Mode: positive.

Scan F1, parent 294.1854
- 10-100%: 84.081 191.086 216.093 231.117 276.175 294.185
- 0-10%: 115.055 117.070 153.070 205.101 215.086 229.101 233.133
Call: [M+H]+ of C20H23NO, probably E-10-Hydroxyamitriptyline, CN(C)CCC=C1c2ccccc2CC(O)c2ccccc21. Likely class: Dibenzocycloheptenes. RT 4.6 min.
Chance of each structure for C20H23NO [M+H]+: 0.74 E-10-Hydroxyamitriptyline, CN(C)CCC=C1c2ccccc2CC(O)c2ccccc21 | 0.04 CN(C)CCCC1(O)C=c2ccccc2=Cc2ccccc21 | 0.04 CN(C)CCCC1(O)c2ccccc2C=Cc2ccccc21 | 0.18 something else
Peaks: 294.185 = C20H24NO+ precursor | 276.175 = C20H22N+ | 231.117 = C18H15+ | 216.093 = C17H12+• | 205.101 = C16H13+ | 191.086 = C15H11+ | 84.081 = C5H10N+

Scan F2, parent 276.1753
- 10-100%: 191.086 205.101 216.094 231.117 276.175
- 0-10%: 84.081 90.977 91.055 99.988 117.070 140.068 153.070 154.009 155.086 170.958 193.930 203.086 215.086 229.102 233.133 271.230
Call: [M+H]+ of C20H21N; probably cyclobenzaprine, CN(C)CCC=C1c2ccccc2C=Cc2ccccc21 or a near isomer. RT 4.6 min.
Chance of each structure for C20H21N [M+H]+: 0.43 cyclobenzaprine, CN(C)CCC=C1c2ccccc2C=Cc2ccccc21 | 0.57 something else
Peaks: 276.175 = C20H22N+ precursor | 233.133 = C18H17+ | 231.117 = C18H15+ | 216.094 = C17H12+• | 205.101 = C16H13+ | 203.086 = C16H11+ | 191.086 = C15H11+ | 155.086 = C12H11+ | 153.070 = C12H9+ | 117.070 = C9H9+ | 91.055 = C7H7+ | 84.081 = C5H10N+

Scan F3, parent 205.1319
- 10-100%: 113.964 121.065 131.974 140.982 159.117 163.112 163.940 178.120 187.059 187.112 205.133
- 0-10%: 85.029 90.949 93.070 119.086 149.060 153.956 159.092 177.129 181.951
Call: Tentative composition C10H18N2NaO+. A better scan would help confirm this. RT 4.6 min.

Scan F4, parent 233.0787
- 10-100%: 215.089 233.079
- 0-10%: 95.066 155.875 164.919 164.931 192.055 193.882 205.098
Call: Tentative composition C11H14NaO4+. A better scan would help confirm this. RT 4.7 min.

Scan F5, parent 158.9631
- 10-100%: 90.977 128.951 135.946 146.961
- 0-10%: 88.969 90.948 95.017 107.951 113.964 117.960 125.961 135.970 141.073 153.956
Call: Reads as inorganic or metal-containing ion. RT 4.8 min.

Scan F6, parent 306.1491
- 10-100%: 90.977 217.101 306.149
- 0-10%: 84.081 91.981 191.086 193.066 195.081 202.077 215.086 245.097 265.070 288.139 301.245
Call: Tentative composition C20H20NO2+. This ion alone may not settle the call. RT 4.8 min.
Peaks: 306.149 = C20H20NO2+ precursor | 288.139 = C20H18NO+ | 245.097 = C18H13O+ | 217.101 = C17H13+ | 215.086 = C17H11+ | 202.077 = C16H10+• | 195.081 = C14H11O+ | 191.086 = C15H11+ | 84.081 = C5H10N+

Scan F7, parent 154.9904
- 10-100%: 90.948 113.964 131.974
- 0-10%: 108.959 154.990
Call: Reads as inorganic or metal-containing ion. RT 5.0 min.

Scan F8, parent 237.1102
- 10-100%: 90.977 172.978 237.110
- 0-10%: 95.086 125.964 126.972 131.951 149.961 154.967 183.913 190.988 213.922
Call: Tentative composition C11H18NaO4+. A better scan would help confirm this. RT 5.0 min.

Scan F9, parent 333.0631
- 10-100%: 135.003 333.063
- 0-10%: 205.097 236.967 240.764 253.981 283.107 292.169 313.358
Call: Composition C12H14N4NaO4S+; not identified further. This ion alone may not settle the call. RT 5.2 min.

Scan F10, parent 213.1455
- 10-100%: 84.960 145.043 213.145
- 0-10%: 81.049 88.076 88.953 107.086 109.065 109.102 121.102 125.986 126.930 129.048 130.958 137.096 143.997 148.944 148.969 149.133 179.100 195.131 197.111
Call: No annotation. RT 5.6 min.

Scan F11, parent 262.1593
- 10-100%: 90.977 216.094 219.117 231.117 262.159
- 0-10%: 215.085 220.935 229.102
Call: Composition C19H20N+; not identified further. RT 5.6 min.
Peaks: 262.159 = C19H20N+ precursor | 231.117 = C18H15+ | 219.117 = C17H15+ | 216.094 = C17H12+•

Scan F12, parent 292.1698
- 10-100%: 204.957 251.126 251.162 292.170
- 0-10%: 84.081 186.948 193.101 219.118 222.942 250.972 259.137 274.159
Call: Composition C20H22NO+; not identified further. RT 5.8 min.

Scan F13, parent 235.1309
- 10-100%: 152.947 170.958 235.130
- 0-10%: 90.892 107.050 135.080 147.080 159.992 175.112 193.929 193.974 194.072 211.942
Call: Composition C12H20NaO3+; not identified further. This ion alone may not settle the call. RT 5.8 min.

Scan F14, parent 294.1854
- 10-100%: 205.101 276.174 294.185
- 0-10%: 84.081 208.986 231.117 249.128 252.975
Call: Composition C20H24NO+; not identified further. RT 6.0 min.

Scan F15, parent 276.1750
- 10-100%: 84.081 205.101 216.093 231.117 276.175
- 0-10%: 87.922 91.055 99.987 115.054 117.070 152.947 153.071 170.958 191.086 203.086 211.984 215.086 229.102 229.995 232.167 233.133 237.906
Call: [M+H]+ of C20H21N; probably cyclobenzaprine, CN(C)CCC=C1c2ccccc2C=Cc2ccccc21 or a near isomer. RT 6.2 min.
Chance of each structure for C20H21N [M+H]+: 0.37 cyclobenzaprine, CN(C)CCC=C1c2ccccc2C=Cc2ccccc21 | 0.63 something else
Peaks: 276.175 = C20H22N+ precursor | 233.133 = C18H17+ | 231.117 = C18H15+ | 216.093 = C17H12+• | 205.101 = C16H13+ | 203.086 = C16H11+ | 191.086 = C15H11+ | 153.071 = C12H9+ | 117.070 = C9H9+ | 115.054 = C9H7+ | 91.055 = C7H7+ | 84.081 = C5H10N+

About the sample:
Organism: Mus musculus
Acquired on: Q Exactive
Preparation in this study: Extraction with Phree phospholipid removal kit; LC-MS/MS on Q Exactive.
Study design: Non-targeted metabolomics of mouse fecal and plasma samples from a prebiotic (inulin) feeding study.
Run details: extract: Phree phospholipid removal kit; treatment: inulin prebiotic; material: plasma
Dataset: Plasma and Fecal Samples
Repository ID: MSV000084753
